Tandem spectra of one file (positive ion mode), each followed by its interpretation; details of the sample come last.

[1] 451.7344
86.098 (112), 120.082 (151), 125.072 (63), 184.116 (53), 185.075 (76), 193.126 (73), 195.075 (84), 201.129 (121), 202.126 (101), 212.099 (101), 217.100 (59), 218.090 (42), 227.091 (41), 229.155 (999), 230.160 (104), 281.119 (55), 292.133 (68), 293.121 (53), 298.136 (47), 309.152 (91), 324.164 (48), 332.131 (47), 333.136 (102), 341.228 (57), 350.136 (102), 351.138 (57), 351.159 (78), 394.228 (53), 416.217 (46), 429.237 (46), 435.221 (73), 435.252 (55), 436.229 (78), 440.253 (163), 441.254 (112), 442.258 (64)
Fragments with one fitting formula: 125.072 C6H9N2O+, 86.098 C5H12N+. No confident formula. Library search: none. Eluted at 3.2 min.

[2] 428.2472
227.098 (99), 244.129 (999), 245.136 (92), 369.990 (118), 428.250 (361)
C19H34N5O6+; most likely C19H33N5O6 as [M+H]+. No structure assigned. Class: Polypeptides. A better scan would help confirm this. (p = 0.89). Eluted at 1.8 min.
Possible structures for C19H33N5O6 [M+H]+ (probability): CCC(C)C(NC(=O)C(C)N)C(=O)N1CCCC1C(=O)NC(CCC(N)=O)C(=O)O (in silico): 0.11; CC(C)CC(NC(=O)C(C)N)C(=O)N1CCCC1C(=O)NC(CCC(N)=O)C(=O)O (in silico): 0.07; none of these: 0.82
Fragment ions: 428.250 = C19H34N5O6+ (precursor); 245.136 = C12H21O5+; 244.129 = C10H18N3O4+; 227.098 = C5H15N4O6+

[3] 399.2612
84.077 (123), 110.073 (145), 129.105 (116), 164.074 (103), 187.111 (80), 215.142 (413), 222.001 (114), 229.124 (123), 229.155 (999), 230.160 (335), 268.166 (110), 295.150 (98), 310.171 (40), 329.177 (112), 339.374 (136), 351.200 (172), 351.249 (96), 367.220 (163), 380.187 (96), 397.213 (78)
C19H35N4O5+; most likely C19H34N4O5 as [M+H]+. No structure assigned. A better scan would help confirm this. (p = 0.71). Eluted at 2.5 min.
Possible structures for C19H34N4O5 [M+H]+ (probability): CCC(C)C(NC(=O)C1CCCN1C(=O)C(NC(=O)C(C)N)C(C)C)C(=O)O: 0.18; CCC(C)C(NC(=O)C1CCCN1C(=O)C(NC(=O)CN)C(C)CC)C(=O)O (in silico): 0.04; none of these: 0.78
Fragment ions: 351.200 = C17H27N4O4+; 329.177 = C14H25N4O5+; 295.150 = C16H23O5+; 229.155 = C11H21N2O3+; 215.142 = C15H19O+; 187.111 = C13H15O+

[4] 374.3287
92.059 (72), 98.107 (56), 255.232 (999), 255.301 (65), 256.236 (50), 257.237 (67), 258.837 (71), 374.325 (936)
Tentatively bis(2-hydroxyethyl)-methyl-(2-tetradecanoyloxyethyl)azanium, CCCCCCCCCCCCCC(=O)OCC[N+](C)(CCO)CCO or a related isomer (C21H44NO4, [M]+). A better scan would help confirm this. (p = 0.69). Eluted at 5.6 min.
Possible structures for C21H44NO4 [M]+ (probability): bis(2-hydroxyethyl)-methyl-(2-tetradecanoyloxyethyl)azanium, CCCCCCCCCCCCCC(=O)OCC[N+](C)(CCO)CCO: 0.69; none of these: 0.31
Fragment ions: 374.325 = C21H44NO4+ (precursor); 255.301 = C18H39+; 255.232 = C16H31O2+

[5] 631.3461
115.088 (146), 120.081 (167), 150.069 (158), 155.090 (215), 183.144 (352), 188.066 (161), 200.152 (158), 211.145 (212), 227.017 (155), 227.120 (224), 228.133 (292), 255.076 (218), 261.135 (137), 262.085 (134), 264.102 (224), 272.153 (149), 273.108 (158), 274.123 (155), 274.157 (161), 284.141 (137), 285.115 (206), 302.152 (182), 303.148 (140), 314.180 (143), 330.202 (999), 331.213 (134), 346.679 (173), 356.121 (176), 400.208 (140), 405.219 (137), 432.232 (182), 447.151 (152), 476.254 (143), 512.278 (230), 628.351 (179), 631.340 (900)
Fragments with one fitting formula: 115.088 C5H11N2O+. No confident formula. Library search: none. Eluted at 3.0 min.

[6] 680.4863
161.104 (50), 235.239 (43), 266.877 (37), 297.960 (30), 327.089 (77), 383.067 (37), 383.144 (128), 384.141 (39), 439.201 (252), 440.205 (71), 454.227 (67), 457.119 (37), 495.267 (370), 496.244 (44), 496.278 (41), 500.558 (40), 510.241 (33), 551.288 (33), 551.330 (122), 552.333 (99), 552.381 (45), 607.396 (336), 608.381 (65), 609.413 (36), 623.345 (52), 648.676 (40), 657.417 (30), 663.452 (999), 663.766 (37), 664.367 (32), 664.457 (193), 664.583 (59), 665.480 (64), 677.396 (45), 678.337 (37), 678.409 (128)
Tentatively Tris(2,4-di-tert-butylphenyl)phosphate, CC(C)(C)c1ccc(OP(=O)(Oc2ccc(C(C)(C)C)cc2C(C)(C)C)Oc2ccc(C(C)(C)C)cc2C(C)(C)C)c(C(C)(C)C)c1 (C42H63O4P, [M+NH4]+). A better scan would help confirm this. (p = 0.59). Eluted at 9.3 min.
Possible structures for C42H63O4P [M+NH4]+ (probability): Tris(2,4-di-tert-butylphenyl)phosphate, CC(C)(C)c1ccc(OP(=O)(Oc2ccc(C(C)(C)C)cc2C(C)(C)C)Oc2ccc(C(C)(C)C)cc2C(C)(C)C)c(C(C)(C)C)c1: 0.59; none of these: 0.41
Fragment ions: 663.452 = C42H64O4P+; 608.381 = C37H55NO4P+; 551.330 = C34H48O4P+; 495.267 = C30H40O4P+; 439.201 = C26H32O4P+; 383.144 = C22H24O4P+; 235.239 = C17H31+

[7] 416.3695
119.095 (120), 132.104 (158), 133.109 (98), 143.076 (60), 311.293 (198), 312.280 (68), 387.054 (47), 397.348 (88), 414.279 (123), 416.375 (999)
Ion formula probably C24H50NO4+. A better scan would help confirm this. (p = 0.76). Eluted at 6.8 min.
Possible structures for C24H49NO4 [M+H]+ (probability): CCCCCCCCCCCCCCCCCC(=O)OCCN(CCO)CCO: 0.24; 2-[2-(2-aminoethoxy)ethoxy]ethyl octadecanoate, CCCCCCCCCCCCCCCCCC(=O)OCCOCCOCCN: 0.03; none of these: 0.73
Fragment ions: 416.375 = C24H50NO4+ (precursor); 311.293 = C20H39O2+

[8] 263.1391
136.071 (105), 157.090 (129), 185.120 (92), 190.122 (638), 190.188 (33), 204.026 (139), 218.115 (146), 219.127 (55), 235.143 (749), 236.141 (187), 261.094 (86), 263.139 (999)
Mass differences fit CO to 235.143. Ranked ion formulas (unconfirmed): C14H19N2O3+ (score 0.57, explains 65%). If right, neutral C14H18N2O3, [M+H]+. Under C14H19N2O3+: assigned ions: 235.143 C13H19N2O2+, 218.115 C13H16NO2+, 190.122 C12H16NO+. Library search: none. Eluted at 3.1 min.

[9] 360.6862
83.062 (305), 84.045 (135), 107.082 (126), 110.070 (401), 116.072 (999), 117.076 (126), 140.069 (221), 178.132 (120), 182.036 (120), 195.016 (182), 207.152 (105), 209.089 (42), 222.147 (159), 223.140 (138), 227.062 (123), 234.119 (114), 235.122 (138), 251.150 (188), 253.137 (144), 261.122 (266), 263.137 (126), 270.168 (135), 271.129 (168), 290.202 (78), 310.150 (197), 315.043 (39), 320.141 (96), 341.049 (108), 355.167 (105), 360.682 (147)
Fragments with one fitting formula: 116.072 C5H10NO2+, 84.045 C4H6NO+, 83.062 C4H7N2+. No confident formula. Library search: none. Eluted at 2.0 min.

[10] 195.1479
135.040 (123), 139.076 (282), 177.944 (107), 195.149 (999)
Ion formula probably C11H19N2O+. A better scan would help confirm this. Eluted at 3.8 min.

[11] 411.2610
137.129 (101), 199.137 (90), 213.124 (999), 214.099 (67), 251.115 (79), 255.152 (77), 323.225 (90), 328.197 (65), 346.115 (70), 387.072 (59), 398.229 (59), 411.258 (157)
Likely CC(C)C(N)C(=O)NC(C(=O)N1CCCC1C(=O)N1CCCC1C(=O)O)C(C)C or a close isomer (C20H34N4O5, [M+H]+). Class: Polypeptides. A better scan would help confirm this. (p = 0.71). Eluted at 2.1 min.
Possible structures for C20H34N4O5 [M+H]+ (probability): CC(C)C(N)C(=O)NC(C(=O)N1CCCC1C(=O)N1CCCC1C(=O)O)C(C)C: 0.71; none of these: 0.29
Fragment ions: 411.258 = C20H35N4O5+ (precursor); 251.115 = C11H15N4O3+

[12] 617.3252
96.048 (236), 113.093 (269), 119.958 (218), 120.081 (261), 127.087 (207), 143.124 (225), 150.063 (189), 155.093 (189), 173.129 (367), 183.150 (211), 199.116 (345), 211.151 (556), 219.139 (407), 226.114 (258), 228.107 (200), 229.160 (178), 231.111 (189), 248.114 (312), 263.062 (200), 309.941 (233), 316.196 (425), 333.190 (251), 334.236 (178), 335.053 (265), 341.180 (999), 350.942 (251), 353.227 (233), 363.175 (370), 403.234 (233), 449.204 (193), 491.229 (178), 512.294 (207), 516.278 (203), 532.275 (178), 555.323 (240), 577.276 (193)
Fragments with one fitting formula: 120.081 C8H10N+. No confident formula. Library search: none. Eluted at 3.0 min.

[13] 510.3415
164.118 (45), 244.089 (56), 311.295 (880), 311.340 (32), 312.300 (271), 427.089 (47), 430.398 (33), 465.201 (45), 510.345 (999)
Ranked ion formulas (unconfirmed): C28H48NO7+ (score 0.23, explains 62%). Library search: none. Eluted at 6.9 min.

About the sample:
Organism or sample type: Staphylococcus aureus
MS platform: maXis
Clinical group: atopic dermatitis
Extract: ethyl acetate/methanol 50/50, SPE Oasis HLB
Material: bacterial isolate extract
Study: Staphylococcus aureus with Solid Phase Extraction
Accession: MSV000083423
